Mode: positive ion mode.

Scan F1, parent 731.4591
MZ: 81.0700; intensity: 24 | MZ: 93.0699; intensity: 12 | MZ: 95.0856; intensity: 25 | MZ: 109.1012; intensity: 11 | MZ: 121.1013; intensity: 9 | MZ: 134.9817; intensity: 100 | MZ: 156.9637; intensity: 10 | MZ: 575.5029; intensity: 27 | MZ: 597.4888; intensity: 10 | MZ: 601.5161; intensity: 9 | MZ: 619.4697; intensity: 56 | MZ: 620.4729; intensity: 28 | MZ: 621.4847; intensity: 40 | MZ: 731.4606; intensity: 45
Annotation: By mass alone: 121.1013 C9H13+, 109.1012 C8H13+, 95.0856 C7H11+, 93.0699 C7H9+, 81.0700 C6H9+. Elutes at 404 s.

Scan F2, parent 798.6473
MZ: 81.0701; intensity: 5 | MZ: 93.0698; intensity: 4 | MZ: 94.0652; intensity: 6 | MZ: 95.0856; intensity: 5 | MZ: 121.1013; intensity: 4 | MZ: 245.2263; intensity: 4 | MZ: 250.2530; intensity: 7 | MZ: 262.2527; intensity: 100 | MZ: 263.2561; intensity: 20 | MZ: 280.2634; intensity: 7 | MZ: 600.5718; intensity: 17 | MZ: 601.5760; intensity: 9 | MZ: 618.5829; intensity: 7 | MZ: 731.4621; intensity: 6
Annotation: A weak lead: HexCer 40:2;O3, C46H87NO9, [M+H]+. (p = 0.50). Elutes at 400 s.
Fragment ions: 618.5829 C40H76NO3+ | 601.5760 C37H77O5+ | 600.5718 C40H74NO2+ | 280.2634 C18H34NO+ | 262.2527 C18H32N+ | 250.2530 C17H32N+ | 245.2263 C18H29+ | 121.1013 C9H13+ | 95.0856 C7H11+ | 94.0652 C6H8N+ | 93.0698 C7H9+ | 81.0701 C6H9+

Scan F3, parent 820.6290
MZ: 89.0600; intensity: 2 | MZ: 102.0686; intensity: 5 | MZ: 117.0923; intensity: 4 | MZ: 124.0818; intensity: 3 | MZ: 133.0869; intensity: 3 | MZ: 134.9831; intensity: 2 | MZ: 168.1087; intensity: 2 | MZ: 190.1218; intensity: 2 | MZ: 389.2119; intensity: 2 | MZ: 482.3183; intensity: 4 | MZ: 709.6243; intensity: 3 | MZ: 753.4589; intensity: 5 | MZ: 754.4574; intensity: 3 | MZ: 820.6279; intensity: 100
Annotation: The ion is C46H87NNaO9+. This ion alone may not settle the call. Elutes at 402 s.

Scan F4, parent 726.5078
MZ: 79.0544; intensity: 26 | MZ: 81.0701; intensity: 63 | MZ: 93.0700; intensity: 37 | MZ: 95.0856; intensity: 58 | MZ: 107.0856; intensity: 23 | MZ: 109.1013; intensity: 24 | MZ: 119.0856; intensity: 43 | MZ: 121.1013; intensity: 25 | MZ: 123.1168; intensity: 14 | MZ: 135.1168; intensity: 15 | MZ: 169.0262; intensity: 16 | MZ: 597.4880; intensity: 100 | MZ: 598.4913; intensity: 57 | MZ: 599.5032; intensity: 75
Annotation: Tentative composition C38H74NNaO8P+. This ion alone may not settle the call. (p = 0.83). Elutes at 400 s.
Fragment ions: 598.4913 C33H70NNaO4P+ | 135.1168 C10H15+ | 123.1168 C9H15+ | 121.1013 C9H13+ | 119.0856 C9H11+ | 109.1013 C8H13+ | 107.0856 C8H11+ | 95.0856 C7H11+ | 93.0700 C7H9+ | 81.0701 C6H9+ | 79.0544 C6H7+

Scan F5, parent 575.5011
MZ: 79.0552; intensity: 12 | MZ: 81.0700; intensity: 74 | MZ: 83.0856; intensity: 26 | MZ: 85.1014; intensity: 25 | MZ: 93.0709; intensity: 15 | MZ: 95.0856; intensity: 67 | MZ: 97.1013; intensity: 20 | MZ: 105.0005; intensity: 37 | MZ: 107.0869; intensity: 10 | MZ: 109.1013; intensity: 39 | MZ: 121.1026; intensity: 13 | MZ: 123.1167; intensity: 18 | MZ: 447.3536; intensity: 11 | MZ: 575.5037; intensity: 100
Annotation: Tentative composition C37H67O4+. The call may need more than this one scan. (p = 0.70). Elutes at 402 s.
Fragment ions: 575.5037 precursor | 123.1167 C9H15+ | 109.1013 C8H13+ | 97.1013 C7H13+ | 95.0856 C7H11+ | 93.0709 C7H9+ | 85.1014 C6H13+ | 83.0856 C6H11+ | 81.0700 C6H9+ | 79.0552 C6H7+

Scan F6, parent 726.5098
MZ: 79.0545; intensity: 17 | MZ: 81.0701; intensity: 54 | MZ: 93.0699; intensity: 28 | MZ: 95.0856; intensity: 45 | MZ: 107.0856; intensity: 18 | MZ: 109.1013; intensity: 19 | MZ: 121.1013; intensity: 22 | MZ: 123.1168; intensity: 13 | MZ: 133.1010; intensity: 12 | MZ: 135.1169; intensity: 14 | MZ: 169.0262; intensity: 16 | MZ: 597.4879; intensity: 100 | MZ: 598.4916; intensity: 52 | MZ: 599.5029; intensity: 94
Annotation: [M+NH4]+ of C40H69O8P; a weak lead is CCC=CCC=CCC=CCCCCCCCC(=O)OC(COC(=O)CCCCCCCC=CCC=CCCCCC)COP(=O)(O)OC or something close to it. Class: Glycerophospholipids. (p = 0.64). Elutes at 416 s.
Possible structures for C40H69O8P [M+NH4]+ (probability): CCC=CCC=CCC=CCCCCCCCC(=O)OC(COC(=O)CCCCCCCC=CCC=CCCCCC)COP(=O)(O)OC 0.64 | CCC=CCC=CCC=CCCCCCCCCCC(=O)OC(COC(=O)CCCCCCCC=CCC=CCCC)COP(=O)(O)OC 0.04 | other 0.32
Fragment ions: 599.5029 C39H67O4+ | 169.0262 C4H10O5P+ | 135.1169 C10H15+ | 133.1010 C10H13+ | 123.1168 C9H15+ | 121.1013 C9H13+ | 109.1013 C8H13+ | 107.0856 C8H11+ | 95.0856 C7H11+ | 93.0699 C7H9+ | 81.0701 C6H9+ | 79.0545 C6H7+

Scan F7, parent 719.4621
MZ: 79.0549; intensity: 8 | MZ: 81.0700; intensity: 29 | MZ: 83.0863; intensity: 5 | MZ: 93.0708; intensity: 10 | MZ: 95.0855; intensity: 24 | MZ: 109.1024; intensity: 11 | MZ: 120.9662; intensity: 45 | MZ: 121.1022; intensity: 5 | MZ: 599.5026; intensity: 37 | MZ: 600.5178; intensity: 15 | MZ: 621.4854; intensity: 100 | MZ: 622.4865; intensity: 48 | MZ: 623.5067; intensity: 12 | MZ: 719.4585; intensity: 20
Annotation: Tentative composition C39H69NaO8P+. (p = 0.55). Elutes at 405 s.
Fragment ions: 719.4585 precursor | 621.4854 C39H66NaO4+ (loss of H3PO4) | 599.5026 C37H68NaO4+ | 121.1022 C9H13+ | 95.0855 C7H11+ | 93.0708 C7H9+ | 83.0863 C6H11+ | 81.0700 C6H9+ | 79.0549 C6H7+

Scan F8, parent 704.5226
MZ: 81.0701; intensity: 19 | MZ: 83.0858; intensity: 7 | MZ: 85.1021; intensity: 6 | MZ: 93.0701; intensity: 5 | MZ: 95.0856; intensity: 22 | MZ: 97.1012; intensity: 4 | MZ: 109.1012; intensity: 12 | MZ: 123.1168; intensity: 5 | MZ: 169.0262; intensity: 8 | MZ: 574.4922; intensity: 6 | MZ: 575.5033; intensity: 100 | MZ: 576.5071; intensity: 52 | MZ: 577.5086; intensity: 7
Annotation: C38H75NO8P+; most likely C38H71O8P as [M+NH4]+. No structure assigned. Class: Glycerophospholipids. (p = 0.97). Elutes at 400 s.
Possible structures for C38H71O8P [M+NH4]+ (probability): CCCCCC=CCC=CCCCCCCCC(=O)OC(COC(=O)CCCCCCCCCCCCCCC)COP(=O)(O)OC 0.30 | CCCCCC=CCC=CCCCCCCCC(=O)OCC(COP(=O)(O)OC)OC(=O)CCCCCCCCCCCCCCC (in silico) 0.04 | other 0.66
Fragment ions: 575.5033 C37H67O4+ | 169.0262 C4H10O5P+ | 123.1168 C9H15+ | 109.1012 C8H13+ | 97.1012 C7H13+ | 95.0856 C7H11+ | 93.0701 C7H9+ | 85.1021 C6H13+ | 83.0858 C6H11+ | 81.0701 C6H9+

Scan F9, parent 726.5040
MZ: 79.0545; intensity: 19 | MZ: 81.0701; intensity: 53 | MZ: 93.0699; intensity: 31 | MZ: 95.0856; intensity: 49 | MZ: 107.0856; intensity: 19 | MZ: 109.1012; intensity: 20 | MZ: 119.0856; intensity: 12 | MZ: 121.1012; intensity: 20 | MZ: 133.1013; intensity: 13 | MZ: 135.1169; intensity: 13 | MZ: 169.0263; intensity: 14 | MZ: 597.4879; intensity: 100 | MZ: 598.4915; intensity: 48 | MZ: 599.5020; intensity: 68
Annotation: [M+NH4]+ of C40H69O8P; a weak lead is CCC=CCC=CCC=CCCCCCCCC(=O)OC(COC(=O)CCCCCCCC=CCC=CCCCCC)COP(=O)(O)OC or something close to it. Class: Glycerophospholipids. (p = 0.64). Elutes at 394 s.
Possible structures for C40H69O8P [M+NH4]+ (probability): CCC=CCC=CCC=CCCCCCCCC(=O)OC(COC(=O)CCCCCCCC=CCC=CCCCCC)COP(=O)(O)OC 0.64 | CCC=CCC=CCC=CCCCCCCCCCC(=O)OC(COC(=O)CCCCCCCC=CCC=CCCC)COP(=O)(O)OC 0.04 | other 0.32
Fragment ions: 599.5020 C39H67O4+ | 169.0263 C4H10O5P+ | 135.1169 C10H15+ | 133.1013 C10H13+ | 121.1012 C9H13+ | 119.0856 C9H11+ | 109.1012 C8H13+ | 107.0856 C8H11+ | 95.0856 C7H11+ | 93.0699 C7H9+ | 81.0701 C6H9+ | 79.0545 C6H7+

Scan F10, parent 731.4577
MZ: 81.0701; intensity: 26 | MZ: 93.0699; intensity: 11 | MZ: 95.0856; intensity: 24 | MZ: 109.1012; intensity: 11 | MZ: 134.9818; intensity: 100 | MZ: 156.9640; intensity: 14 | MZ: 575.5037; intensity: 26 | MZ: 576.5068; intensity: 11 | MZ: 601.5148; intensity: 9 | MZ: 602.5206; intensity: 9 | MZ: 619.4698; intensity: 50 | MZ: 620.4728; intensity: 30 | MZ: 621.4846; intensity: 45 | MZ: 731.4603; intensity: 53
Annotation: By mass alone: 109.1012 C8H13+, 95.0856 C7H11+, 93.0699 C7H9+, 81.0701 C6H9+. Elutes at 418 s.

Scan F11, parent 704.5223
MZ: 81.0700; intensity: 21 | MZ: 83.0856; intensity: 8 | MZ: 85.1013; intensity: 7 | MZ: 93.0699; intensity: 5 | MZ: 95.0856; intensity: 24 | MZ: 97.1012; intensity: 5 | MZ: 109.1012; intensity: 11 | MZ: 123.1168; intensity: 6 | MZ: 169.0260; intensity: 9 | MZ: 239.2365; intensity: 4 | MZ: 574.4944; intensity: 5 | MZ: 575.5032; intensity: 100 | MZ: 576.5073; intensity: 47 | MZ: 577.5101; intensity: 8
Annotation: C38H75NO8P+; most likely C38H71O8P as [M+NH4]+. No structure assigned. Class: Glycerophospholipids. (p = 0.97). Elutes at 418 s.
Possible structures for C38H71O8P [M+NH4]+ (probability): CCCCCC=CCC=CCCCCCCCC(=O)OC(COC(=O)CCCCCCCCCCCCCCC)COP(=O)(O)OC 0.30 | CCCCCC=CCC=CCCCCCCCC(=O)OCC(COP(=O)(O)OC)OC(=O)CCCCCCCCCCCCCCC (in silico) 0.04 | other 0.66
Fragment ions: 575.5032 C37H67O4+ | 574.4944 C33H69NO4P+ | 239.2365 C16H31O+ | 169.0260 C4H10O5P+ | 123.1168 C9H15+ | 109.1012 C8H13+ | 97.1012 C7H13+ | 95.0856 C7H11+ | 93.0699 C7H9+ | 85.1013 C6H13+ | 83.0856 C6H11+ | 81.0700 C6H9+

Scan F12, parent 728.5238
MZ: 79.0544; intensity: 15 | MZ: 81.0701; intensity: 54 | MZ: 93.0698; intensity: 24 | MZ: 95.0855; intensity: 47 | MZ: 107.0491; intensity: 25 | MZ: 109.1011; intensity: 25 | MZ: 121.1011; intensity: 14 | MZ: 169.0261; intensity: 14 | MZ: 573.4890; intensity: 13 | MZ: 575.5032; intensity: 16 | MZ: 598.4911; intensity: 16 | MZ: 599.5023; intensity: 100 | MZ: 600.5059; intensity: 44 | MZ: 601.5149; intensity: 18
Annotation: [M+NH4]+ of C40H71O8P; probably CCCCCC=CCC=CCCCCCCCC(=O)OCC(COP(=O)(O)OC)OC(=O)CCCCCCCC=CCC=CCCCCC or a near isomer. (p = 0.71). Elutes at 409 s.
Possible structures for C40H71O8P [M+NH4]+ (probability): CCCCCC=CCC=CCCCCCCCC(=O)OCC(COP(=O)(O)OC)OC(=O)CCCCCCCC=CCC=CCCCCC 0.71 | CCC=CCC=CCC=CCCCCCCCCCC(=O)OC(COC(=O)CCCCCCCC=CCCCCCC)COP(=O)(O)OC 0.03 | other 0.26
Fragment ions: 599.5023 C39H67O4+ | 575.5032 C37H67O4+ | 573.4890 C37H65O4+ | 169.0261 C4H10O5P+ | 121.1011 C9H13+ | 109.1011 C8H13+ | 107.0491 C7H7O+ | 95.0855 C7H11+ | 93.0698 C7H9+ | 81.0701 C6H9+ | 79.0544 C6H7+

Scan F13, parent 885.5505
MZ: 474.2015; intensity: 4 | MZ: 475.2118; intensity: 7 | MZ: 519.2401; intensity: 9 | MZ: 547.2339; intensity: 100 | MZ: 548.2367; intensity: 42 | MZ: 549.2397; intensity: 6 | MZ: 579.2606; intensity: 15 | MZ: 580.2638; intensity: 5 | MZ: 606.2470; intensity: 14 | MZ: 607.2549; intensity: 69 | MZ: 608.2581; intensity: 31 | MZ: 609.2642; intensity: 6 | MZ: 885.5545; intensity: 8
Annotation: C55H73N4O6+; most likely C55H72N4O6 as [M+H]+. No structure assigned. Class: Tetrapyrroles and derivatives. (p = 0.89). Elutes at 407 s.
Possible structures for C55H72N4O6 [M+H]+ (probability): C=CC1=C(C)C2=NC1=CC1=NC(=C(CC)C1=CO)C=c1[nH]c3c(c1C)C(=O)C(C(=O)OC)C=3C1=NC(=C2)C(C)C1CCC(=O)OCC=C(C)CCCC(C)CCCC(C)CCCC(C)C 0.30 | C=CC1=C(C)C2=NC1=CC1=NC(=CC3=NC4=C(C5=NC(=C2)C(C)C5CCC(=O)OCC=C(C)CCCC(C)CCCC(C)CCCC(C)C)C(O)(C(=O)OC)C(=O)C4=C3C)C(CC)=C1C 0.07 | C=CC1=C2C=C3N=C(C=c4[nH]c5c(c4C)C(=O)C(C(=O)OC)C=5C4=NC(=CC(=N2)C1=CO)C(C)C4CCC(=O)OCC=C(C)CCCC(C)CCCC(C)CCCC(C)C)C(CC)=C3C 0.04 | other 0.59
Fragment ions: 885.5545 precursor | 607.2549 C35H35N4O6+ | 606.2470 C35H34N4O6+• | 579.2606 C34H35N4O5+ | 547.2339 C33H31N4O4+ | 519.2401 C32H31N4O3+ | 474.2015 C27H28N3O5+

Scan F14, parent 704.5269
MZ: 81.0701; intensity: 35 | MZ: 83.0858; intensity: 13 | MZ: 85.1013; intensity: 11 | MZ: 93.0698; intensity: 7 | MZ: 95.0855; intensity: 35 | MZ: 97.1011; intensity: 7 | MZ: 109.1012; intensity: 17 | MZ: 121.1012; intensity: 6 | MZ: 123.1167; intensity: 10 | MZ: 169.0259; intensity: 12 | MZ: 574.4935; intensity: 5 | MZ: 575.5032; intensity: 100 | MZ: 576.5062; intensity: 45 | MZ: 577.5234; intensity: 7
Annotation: C38H75NO8P+; most likely C38H71O8P as [M+NH4]+. No structure assigned. Class: Glycerophospholipids. (p = 0.97). Elutes at 406 s.
Possible structures for C38H71O8P [M+NH4]+ (probability): CCCCCC=CCC=CCCCCCCCC(=O)OC(COC(=O)CCCCCCCCCCCCCCC)COP(=O)(O)OC 0.30 | CCCCCC=CCC=CCCCCCCCC(=O)OCC(COP(=O)(O)OC)OC(=O)CCCCCCCCCCCCCCC (in silico) 0.04 | other 0.66
Fragment ions: 575.5032 C37H67O4+ | 169.0259 C4H10O5P+ | 123.1167 C9H15+ | 121.1012 C9H13+ | 109.1012 C8H13+ | 97.1011 C7H13+ | 95.0855 C7H11+ | 93.0698 C7H9+ | 85.1013 C6H13+ | 83.0858 C6H11+ | 81.0701 C6H9+

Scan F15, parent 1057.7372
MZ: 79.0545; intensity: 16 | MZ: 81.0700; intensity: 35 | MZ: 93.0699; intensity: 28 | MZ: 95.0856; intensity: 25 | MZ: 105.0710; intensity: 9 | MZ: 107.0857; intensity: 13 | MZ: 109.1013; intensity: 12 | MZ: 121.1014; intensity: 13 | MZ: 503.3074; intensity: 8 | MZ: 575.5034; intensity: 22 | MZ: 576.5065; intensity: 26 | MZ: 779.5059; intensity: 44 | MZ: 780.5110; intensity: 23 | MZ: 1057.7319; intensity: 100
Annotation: By mass alone: 121.1014 C9H13+, 109.1013 C8H13+, 107.0857 C8H11+, 95.0856 C7H11+, 93.0699 C7H9+, 81.0700 C6H9+, 79.0545 C6H7+. Elutes at 395 s.

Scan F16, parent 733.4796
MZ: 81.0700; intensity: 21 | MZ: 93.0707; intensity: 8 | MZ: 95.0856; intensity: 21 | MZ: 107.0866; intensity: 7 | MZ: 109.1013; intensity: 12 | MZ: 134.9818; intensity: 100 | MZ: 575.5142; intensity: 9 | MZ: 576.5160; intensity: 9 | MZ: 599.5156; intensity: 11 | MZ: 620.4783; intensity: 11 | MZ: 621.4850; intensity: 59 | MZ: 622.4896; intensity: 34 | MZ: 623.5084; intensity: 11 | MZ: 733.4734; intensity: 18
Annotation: [M+Na]+ of C40H71O8P; a weak lead is CCCCCC=CCC=CCCCCCCCC(=O)OCC(COP(=O)(O)OC)OC(=O)CCCCCCCC=CCC=CCCCCC or something close to it. A better scan would help confirm this. (p = 0.58). Elutes at 411 s.
Possible structures for C40H71O8P [M+Na]+ (probability): CCCCCC=CCC=CCCCCCCCC(=O)OCC(COP(=O)(O)OC)OC(=O)CCCCCCCC=CCC=CCCCCC 0.58 | CCC=CCC=CCC=CCCCCCCCCCC(=O)OC(COC(=O)CCCCCCCC=CCCCCCC)COP(=O)(O)OC 0.03 | other 0.39
Fragment ions: 733.4734 precursor | 575.5142 C39H68NaO+ | 134.9818 CH5NaO4P+ | 109.1013 C8H13+ | 95.0856 C7H11+ | 93.0707 C7H9+ | 81.0700 C6H9+

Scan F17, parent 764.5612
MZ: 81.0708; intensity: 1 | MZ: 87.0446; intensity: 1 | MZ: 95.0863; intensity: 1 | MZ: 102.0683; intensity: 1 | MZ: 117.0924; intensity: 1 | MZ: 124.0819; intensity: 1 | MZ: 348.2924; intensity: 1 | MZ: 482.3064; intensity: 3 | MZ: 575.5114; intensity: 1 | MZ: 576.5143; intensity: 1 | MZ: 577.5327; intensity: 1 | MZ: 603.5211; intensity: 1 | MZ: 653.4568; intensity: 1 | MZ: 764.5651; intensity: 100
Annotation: Tentative composition C42H79NNaO9+. A better scan would help confirm this. Elutes at 412 s.

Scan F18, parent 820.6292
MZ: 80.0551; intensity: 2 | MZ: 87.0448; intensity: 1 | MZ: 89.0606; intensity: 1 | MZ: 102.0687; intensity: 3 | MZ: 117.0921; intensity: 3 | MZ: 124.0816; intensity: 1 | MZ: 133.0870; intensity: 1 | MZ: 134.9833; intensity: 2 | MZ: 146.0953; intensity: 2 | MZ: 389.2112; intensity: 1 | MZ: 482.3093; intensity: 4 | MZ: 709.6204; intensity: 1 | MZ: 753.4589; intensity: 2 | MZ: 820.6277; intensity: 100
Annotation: The ion is C46H87NNaO9+. This ion alone may not settle the call. Elutes at 395 s.

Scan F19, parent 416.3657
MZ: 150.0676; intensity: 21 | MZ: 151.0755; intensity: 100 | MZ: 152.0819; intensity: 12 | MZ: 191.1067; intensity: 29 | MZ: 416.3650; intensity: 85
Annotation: Candidate ion formulas, none certain: C24H51NO2P+ (61% of fragment height). By mass alone: 152.0819 C7H10N3O+. Elutes at 414 s.

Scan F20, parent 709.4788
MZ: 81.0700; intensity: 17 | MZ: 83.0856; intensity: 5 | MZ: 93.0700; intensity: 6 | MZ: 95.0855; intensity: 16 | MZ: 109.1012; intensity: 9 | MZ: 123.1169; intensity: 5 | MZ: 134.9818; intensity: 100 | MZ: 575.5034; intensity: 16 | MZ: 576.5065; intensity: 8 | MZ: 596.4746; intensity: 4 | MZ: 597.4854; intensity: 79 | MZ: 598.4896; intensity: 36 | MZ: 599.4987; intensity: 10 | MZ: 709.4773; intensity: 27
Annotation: C38H71NaO8P+; most likely C38H71O8P as [M+Na]+. No structure assigned. Class: Glycerophospholipids. (p = 0.93). Elutes at 401 s.
Possible structures for C38H71O8P [M+Na]+ (probability): CCCCCC=CCC=CCCCCCCCC(=O)OC(COC(=O)CCCCCCCCCCCCCCC)COP(=O)(O)OC 0.30 | CCCC=CCC=CCCCCCCCC(=O)OC(COC(=O)CCCCCCCCCCCCCCCCC)COP(=O)(O)OC 0.07 | other 0.63
Fragment ions: 709.4773 precursor | 134.9818 CH5NaO4P+ | 123.1169 C9H15+ | 109.1012 C8H13+ | 95.0855 C7H11+ | 93.0700 C7H9+ | 83.0856 C6H11+ | 81.0700 C6H9+

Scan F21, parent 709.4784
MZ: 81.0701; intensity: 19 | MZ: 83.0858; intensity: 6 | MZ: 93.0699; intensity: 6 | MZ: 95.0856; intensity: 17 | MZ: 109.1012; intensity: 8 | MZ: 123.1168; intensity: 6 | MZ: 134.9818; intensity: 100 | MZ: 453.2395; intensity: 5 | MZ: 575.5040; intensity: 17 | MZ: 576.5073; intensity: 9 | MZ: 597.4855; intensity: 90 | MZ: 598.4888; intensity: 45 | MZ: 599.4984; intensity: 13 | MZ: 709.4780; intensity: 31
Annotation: [M+Na]+ of C38H71O8P; a weak lead is CCCCCC=CCC=CCCCCCCCCCC(=O)OC(COC(=O)CCCCCCCCCCCCC)COP(=O)(O)OC or something close to it. Class: Glycerophospholipids. (p = 0.52). Elutes at 395 s.
Possible structures for C38H71O8P [M+Na]+ (probability): CCCCCC=CCC=CCCCCCCCC(=O)OC(COC(=O)CCCCCCCCCCCCCCC)COP(=O)(O)OC 0.21 | CCCC=CCC=CCCCCCCCC(=O)OC(COC(=O)CCCCCCCCCCCCCCCCC)COP(=O)(O)OC 0.04 | CCCCCC=CCC=CCCCCCCCCCC(=O)OC(COC(=O)CCCCCCCCCCCCC)COP(=O)(O)OC 0.03 | CCCCCCC=CCC=CCCCCCCCC(=O)OC(COC(=O)CCCCCCCCCCCCCC)COP(=O)(O)OC 0.03 | other 0.69
Fragment ions: 709.4780 precursor | 575.5040 C37H67O4+ | 453.2395 C22H39NaO6P+ | 134.9818 CH5NaO4P+ | 123.1168 C9H15+ | 109.1012 C8H13+ | 95.0856 C7H11+ | 93.0699 C7H9+ | 83.0858 C6H11+ | 81.0701 C6H9+

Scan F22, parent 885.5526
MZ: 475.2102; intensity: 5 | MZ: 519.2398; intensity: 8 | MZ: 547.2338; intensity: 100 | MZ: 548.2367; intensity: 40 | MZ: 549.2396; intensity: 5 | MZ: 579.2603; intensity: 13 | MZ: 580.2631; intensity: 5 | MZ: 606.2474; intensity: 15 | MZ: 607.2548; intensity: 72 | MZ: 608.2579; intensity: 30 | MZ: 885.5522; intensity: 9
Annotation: C55H73N4O6+; most likely C55H72N4O6 as [M+H]+. No structure assigned. Class: Tetrapyrroles and derivatives. (p = 0.89). Elutes at 418 s.
Possible structures for C55H72N4O6 [M+H]+ (probability): C=CC1=C(C)C2=NC1=CC1=NC(=C(CC)C1=CO)C=c1[nH]c3c(c1C)C(=O)C(C(=O)OC)C=3C1=NC(=C2)C(C)C1CCC(=O)OCC=C(C)CCCC(C)CCCC(C)CCCC(C)C 0.30 | C=CC1=C(C)C2=NC1=CC1=NC(=CC3=NC4=C(C5=NC(=C2)C(C)C5CCC(=O)OCC=C(C)CCCC(C)CCCC(C)CCCC(C)C)C(O)(C(=O)OC)C(=O)C4=C3C)C(CC)=C1C 0.07 | C=CC1=C2C=C3N=C(C=c4[nH]c5c(c4C)C(=O)C(C(=O)OC)C=5C4=NC(=CC(=N2)C1=CO)C(C)C4CCC(=O)OCC=C(C)CCCC(C)CCCC(C)CCCC(C)C)C(CC)=C3C 0.04 | other 0.59
Fragment ions: 885.5522 precursor | 607.2548 C35H35N4O6+ | 606.2474 C35H34N4O6+• | 579.2603 C34H35N4O5+ | 547.2338 C33H31N4O4+ | 519.2398 C32H31N4O3+

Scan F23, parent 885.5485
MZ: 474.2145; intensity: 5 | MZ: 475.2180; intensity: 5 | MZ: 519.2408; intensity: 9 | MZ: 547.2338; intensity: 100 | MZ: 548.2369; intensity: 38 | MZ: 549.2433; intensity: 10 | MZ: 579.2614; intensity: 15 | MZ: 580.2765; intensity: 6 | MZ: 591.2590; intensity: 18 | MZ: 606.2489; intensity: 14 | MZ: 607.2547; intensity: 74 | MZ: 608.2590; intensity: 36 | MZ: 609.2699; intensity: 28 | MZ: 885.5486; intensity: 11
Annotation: C55H73N4O6+; most likely C55H72N4O6 as [M+H]+. No structure assigned. Class: Tetrapyrroles and derivatives. (p = 0.87). Elutes at 401 s.
Possible structures for C55H72N4O6 [M+H]+ (probability): C=CC1=C(C)C2=NC1=CC1=NC(=C(CC)C1=CO)C=c1[nH]c3c(c1C)C(=O)C(C(=O)OC)C=3C1=NC(=C2)C(C)C1CCC(=O)OCC=C(C)CCCC(C)CCCC(C)CCCC(C)C 0.30 | C=CC1=C(C)C2=NC1=CC1=NC(=CC3=NC4=C(C5=NC(=C2)C(C)C5CCC(=O)OCC=C(C)CCCC(C)CCCC(C)CCCC(C)C)C(O)(C(=O)OC)C(=O)C4=C3C)C(CC)=C1C 0.07 | C=CC1=C2C=C3N=C(C=c4[nH]c5c(c4C)C(=O)C(C(=O)OC)C=5C4=NC(=CC(=N2)C1=CO)C(C)C4CCC(=O)OCC=C(C)CCCC(C)CCCC(C)CCCC(C)C)C(CC)=C3C 0.04 | other 0.59
Fragment ions: 885.5486 precursor | 609.2699 C35H37N4O6+ | 607.2547 C35H35N4O6+ | 606.2489 C35H34N4O6+• | 591.2590 C35H35N4O5+ | 579.2614 C34H35N4O5+ | 547.2338 C33H31N4O4+ | 475.2180 C35H27N2+

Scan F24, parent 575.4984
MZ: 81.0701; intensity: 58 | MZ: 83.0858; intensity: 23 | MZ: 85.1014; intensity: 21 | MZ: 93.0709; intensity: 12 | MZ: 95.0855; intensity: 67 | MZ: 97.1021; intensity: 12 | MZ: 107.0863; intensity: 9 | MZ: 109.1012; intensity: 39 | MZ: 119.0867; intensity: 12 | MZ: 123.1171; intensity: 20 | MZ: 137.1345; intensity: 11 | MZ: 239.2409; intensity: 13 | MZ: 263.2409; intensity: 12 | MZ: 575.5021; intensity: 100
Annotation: Candidate ion formulas, none certain: C32H67N2O6+ (57% of fragment height). By mass alone: 123.1171 C9H15+, 109.1012 C8H13+, 95.0855 C7H11+, 85.1014 C6H13+, 83.0858 C6H11+, 81.0701 C6H9+. Elutes at 411 s.

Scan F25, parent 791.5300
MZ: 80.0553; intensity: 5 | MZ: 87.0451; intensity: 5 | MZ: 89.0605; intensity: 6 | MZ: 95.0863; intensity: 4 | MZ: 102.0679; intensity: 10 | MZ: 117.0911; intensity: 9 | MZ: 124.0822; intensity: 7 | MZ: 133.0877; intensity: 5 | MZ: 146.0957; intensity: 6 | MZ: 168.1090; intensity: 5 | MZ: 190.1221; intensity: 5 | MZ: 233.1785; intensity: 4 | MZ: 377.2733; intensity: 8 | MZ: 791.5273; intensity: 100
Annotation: By mass alone: 117.0911 C6H13O2+. Elutes at 402 s.

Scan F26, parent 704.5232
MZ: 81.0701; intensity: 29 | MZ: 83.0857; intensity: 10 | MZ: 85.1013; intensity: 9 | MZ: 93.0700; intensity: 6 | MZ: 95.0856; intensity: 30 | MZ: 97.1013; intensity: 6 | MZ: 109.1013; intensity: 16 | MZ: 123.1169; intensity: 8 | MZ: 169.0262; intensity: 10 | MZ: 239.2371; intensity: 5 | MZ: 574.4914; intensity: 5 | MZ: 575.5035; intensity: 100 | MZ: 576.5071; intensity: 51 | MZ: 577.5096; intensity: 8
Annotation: [M+NH4]+ of C38H71O8P; a weak lead is CCCCCC=CCC=CCCCCCCCC(=O)OC(COC(=O)CCCCCCCCCCCCCCC)COP(=O)(O)OC or something close to it. Class: Glycerophospholipids. (p = 0.54). Elutes at 394 s.
Possible structures for C38H71O8P [M+NH4]+ (probability): CCCCCC=CCC=CCCCCCCCC(=O)OC(COC(=O)CCCCCCCCCCCCCCC)COP(=O)(O)OC 0.54 | CCCCCC=CCC=CCCCCCCCC(=O)OCC(COP(=O)(O)OC)OC(=O)CCCCCCCCCCCCCCC (in silico) 0.04 | CCCCCC=CCCCCCCCC(=O)OCC(COP(=O)(O)OC)OC(=O)CCCCCCCC=CCCCCCCCCC 0.03 | other 0.39
Fragment ions: 575.5035 C37H67O4+ | 239.2371 C16H31O+ | 169.0262 C4H10O5P+ | 123.1169 C9H15+ | 109.1013 C8H13+ | 97.1013 C7H13+ | 95.0856 C7H11+ | 93.0700 C7H9+ | 85.1013 C6H13+ | 83.0857 C6H11+ | 81.0701 C6H9+

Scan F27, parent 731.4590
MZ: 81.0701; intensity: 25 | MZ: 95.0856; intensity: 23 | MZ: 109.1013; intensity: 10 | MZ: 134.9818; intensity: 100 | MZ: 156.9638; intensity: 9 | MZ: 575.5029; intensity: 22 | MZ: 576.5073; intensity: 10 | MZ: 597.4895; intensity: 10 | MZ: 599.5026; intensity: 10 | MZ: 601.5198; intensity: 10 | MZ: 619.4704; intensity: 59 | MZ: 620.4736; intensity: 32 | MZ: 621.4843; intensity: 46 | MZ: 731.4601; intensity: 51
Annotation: By mass alone: 109.1013 C8H13+, 95.0856 C7H11+, 81.0701 C6H9+. Elutes at 412 s.

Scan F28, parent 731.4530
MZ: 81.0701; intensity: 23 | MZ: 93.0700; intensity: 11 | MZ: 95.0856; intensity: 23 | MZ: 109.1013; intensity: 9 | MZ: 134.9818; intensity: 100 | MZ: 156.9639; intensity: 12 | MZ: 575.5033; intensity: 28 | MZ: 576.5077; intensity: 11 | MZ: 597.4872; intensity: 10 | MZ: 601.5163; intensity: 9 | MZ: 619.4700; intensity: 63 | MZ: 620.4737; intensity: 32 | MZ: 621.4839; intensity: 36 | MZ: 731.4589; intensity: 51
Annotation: By mass alone: 109.1013 C8H13+, 95.0856 C7H11+, 93.0700 C7H9+, 81.0701 C6H9+. Elutes at 399 s.

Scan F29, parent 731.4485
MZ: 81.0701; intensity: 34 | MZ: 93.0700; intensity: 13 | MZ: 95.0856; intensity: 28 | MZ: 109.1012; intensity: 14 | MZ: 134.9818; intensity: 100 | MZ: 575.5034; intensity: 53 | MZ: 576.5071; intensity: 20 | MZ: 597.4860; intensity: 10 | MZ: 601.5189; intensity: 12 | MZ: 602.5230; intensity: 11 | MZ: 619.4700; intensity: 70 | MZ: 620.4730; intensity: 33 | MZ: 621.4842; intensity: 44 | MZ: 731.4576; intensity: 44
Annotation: By mass alone: 109.1012 C8H13+, 95.0856 C7H11+, 93.0700 C7H9+, 81.0701 C6H9+. Elutes at 393 s.

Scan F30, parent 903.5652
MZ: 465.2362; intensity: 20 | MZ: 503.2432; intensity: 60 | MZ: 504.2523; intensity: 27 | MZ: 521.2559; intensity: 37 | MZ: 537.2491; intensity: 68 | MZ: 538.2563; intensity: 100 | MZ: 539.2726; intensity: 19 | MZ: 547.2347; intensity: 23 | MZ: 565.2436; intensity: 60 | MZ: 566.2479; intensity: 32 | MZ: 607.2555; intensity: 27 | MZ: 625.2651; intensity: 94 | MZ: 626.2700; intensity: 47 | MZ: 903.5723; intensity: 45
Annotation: C55H75N4O7+; most likely C55H74N4O7 as [M+H]+. No structure assigned. Class: Tetrapyrroles and derivatives. A better scan would help confirm this. (p = 0.72). Elutes at 410 s.
Possible structures for C55H74N4O7 [M+H]+ (probability): C=Cc1c(C)c2cc3nc(c4c5nc(cc6[nH]c(cc1[nH]2)c(C)c6CC)C(C)=C5C(=O)OC4(O)C(=O)OC)C(CCC(=O)OCC=C(C)CCCC(C)CCCC(C)CCCC(C)C)C3C 0.09 | CCC1=C(C)C2=NC1=CC1=C(C)C3=C(O)C(O)(C(=O)OC)C(=C4NC(=CC5=NC(=C2)C(C(C)=O)=C5C)C(C)C4CCC(=O)OCC=C(C)CCCC(C)CCCC(C)CCCC(C)C)C3=N1 0.05 | other 0.86
Fragment ions: 903.5723 precursor | 625.2651 C35H37N4O7+ | 607.2555 C35H35N4O6+ | 565.2436 C33H33N4O5+ | 547.2347 C33H31N4O4+ | 538.2563 C29H36N3O7+ | 537.2491 C32H33N4O4+ | 521.2559 C32H33N4O3+ | 504.2523 C34H34NO3+ | 465.2362 C22H33N4O7+

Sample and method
Species: Zea mays
Acquired on: Q-Exactive
Preparation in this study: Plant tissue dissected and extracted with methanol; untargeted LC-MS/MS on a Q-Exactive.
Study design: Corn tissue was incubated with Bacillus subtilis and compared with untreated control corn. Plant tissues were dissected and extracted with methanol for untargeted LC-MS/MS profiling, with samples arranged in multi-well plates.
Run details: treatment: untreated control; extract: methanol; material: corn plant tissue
Project: Corn-Bacillus Interaction V
MassIVE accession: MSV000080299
